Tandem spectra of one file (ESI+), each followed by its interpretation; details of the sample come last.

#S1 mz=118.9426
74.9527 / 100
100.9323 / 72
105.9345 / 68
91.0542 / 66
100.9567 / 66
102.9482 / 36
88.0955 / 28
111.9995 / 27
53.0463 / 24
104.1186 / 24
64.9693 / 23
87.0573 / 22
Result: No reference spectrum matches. No formula scored well. tR 6.8 min.

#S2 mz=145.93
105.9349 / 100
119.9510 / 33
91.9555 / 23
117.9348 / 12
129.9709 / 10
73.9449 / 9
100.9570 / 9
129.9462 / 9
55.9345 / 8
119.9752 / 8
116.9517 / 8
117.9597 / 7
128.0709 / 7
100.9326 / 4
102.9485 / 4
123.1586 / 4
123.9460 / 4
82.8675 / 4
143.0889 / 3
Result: Reads as inorganic or metal-containing ion. tR 6.9 min.

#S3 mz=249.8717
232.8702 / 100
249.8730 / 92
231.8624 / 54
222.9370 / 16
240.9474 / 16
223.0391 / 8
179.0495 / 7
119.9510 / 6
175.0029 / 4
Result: Reads as inorganic or metal-containing ion. This scan alone may not settle the call. tR 7.0 min.

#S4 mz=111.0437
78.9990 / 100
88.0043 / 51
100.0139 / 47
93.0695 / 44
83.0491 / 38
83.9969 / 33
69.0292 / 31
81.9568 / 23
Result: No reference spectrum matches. No formula scored well. tR 7.1 min.

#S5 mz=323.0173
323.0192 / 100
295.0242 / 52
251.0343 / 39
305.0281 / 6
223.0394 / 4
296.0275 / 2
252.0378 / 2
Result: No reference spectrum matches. No formula scored well. tR 7.2 min.

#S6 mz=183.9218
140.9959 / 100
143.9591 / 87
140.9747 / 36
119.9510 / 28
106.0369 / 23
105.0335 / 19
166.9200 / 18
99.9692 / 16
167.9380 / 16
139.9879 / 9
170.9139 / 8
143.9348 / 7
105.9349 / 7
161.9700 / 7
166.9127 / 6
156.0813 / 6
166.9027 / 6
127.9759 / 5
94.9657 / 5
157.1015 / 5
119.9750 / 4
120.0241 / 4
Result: Reads as inorganic or metal-containing ion. tR 7.3 min.

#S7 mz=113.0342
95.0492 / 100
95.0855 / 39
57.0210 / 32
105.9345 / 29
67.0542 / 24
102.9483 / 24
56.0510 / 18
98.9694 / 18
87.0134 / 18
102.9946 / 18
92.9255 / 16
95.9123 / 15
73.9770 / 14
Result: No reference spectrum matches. No formula scored well. tR 7.3 min.

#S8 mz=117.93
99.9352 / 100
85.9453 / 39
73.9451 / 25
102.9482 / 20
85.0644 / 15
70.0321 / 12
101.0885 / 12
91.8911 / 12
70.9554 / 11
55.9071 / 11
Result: Reads as inorganic or metal-containing ion. tR 7.4 min.

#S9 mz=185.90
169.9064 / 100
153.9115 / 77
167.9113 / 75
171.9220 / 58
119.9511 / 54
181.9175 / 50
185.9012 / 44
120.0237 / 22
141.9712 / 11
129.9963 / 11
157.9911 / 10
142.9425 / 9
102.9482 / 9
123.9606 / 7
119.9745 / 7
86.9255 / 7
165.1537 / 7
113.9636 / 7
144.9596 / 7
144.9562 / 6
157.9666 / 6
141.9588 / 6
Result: Reads as inorganic or metal-containing ion. tR 7.4 min.

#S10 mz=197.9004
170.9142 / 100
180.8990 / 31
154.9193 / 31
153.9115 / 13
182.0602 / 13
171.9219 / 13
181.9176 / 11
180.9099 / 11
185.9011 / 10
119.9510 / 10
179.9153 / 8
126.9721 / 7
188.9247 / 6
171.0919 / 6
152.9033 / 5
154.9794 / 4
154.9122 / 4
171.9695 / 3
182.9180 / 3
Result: Reads as inorganic or metal-containing ion. tR 7.4 min.

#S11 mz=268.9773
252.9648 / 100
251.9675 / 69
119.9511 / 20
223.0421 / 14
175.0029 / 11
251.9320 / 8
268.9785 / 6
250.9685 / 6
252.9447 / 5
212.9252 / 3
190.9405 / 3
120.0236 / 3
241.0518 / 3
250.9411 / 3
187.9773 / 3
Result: Reads as inorganic or metal-containing ion. tR 7.6 min.

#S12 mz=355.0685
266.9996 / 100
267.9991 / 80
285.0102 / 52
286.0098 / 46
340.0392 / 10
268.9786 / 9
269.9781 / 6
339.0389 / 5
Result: Reads as siloxane background ion. tR 7.6 min.

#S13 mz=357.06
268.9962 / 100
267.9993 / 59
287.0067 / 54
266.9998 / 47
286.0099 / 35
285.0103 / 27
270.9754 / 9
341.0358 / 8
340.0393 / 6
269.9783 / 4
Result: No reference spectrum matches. No formula scored well. tR 7.6 min.

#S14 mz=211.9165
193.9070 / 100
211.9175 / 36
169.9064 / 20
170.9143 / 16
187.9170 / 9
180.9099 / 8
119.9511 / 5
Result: Reads as inorganic or metal-containing ion. tR 7.7 min.

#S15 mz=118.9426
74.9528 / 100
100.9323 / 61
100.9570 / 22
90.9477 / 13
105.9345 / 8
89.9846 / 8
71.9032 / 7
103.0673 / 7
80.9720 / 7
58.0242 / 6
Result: Reads as inorganic or metal-containing ion. tR 7.8 min.

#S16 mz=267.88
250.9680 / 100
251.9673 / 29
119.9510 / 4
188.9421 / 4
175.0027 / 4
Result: Reads as inorganic or metal-containing ion. tR 7.9 min.

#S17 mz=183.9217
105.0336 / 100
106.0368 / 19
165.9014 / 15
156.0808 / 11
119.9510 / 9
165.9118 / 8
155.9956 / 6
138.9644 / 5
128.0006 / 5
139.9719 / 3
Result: Reads as inorganic or metal-containing ion. This scan alone may not settle the call. tR 8.0 min.

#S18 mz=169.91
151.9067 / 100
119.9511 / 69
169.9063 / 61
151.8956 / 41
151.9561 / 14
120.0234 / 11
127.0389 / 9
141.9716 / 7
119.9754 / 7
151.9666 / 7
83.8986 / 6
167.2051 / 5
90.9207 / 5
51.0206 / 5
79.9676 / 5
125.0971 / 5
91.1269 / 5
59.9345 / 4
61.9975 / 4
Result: Reads as inorganic or metal-containing ion. tR 8.1 min.

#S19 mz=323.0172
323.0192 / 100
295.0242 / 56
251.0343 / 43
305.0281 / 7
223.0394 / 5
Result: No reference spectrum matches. No formula scored well. tR 8.2 min.

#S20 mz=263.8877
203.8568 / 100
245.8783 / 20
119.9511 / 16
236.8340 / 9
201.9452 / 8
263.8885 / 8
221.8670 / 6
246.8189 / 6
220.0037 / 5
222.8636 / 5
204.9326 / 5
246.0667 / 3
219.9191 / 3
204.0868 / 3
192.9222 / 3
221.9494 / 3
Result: Reads as inorganic or metal-containing ion. tR 8.2 min.

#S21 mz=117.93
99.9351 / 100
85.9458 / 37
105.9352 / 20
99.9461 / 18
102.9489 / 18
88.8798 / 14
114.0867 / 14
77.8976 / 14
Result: Reads as inorganic or metal-containing ion. tR 8.4 min.

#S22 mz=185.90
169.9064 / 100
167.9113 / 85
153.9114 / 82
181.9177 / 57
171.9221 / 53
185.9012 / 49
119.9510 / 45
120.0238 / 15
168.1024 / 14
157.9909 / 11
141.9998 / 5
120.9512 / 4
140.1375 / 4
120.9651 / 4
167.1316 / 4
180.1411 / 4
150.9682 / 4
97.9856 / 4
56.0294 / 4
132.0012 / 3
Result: Reads as inorganic or metal-containing ion. tR 8.5 min.

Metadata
Source given for the study: environmental samples
MS platform: LTQ Orbitrap Velos Pro
Microcosm type: biotic
Time: day 0
Health: hydraulic fracturing unimpacted
Treatment: DBNPA biocide
Material: stream water
Setting: East Elk stream
Project: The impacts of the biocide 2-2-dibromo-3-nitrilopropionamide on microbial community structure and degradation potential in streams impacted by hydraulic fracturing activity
Keywords: DBNPA, small molecule, bromine, stream water, fracking, metabolite
Repository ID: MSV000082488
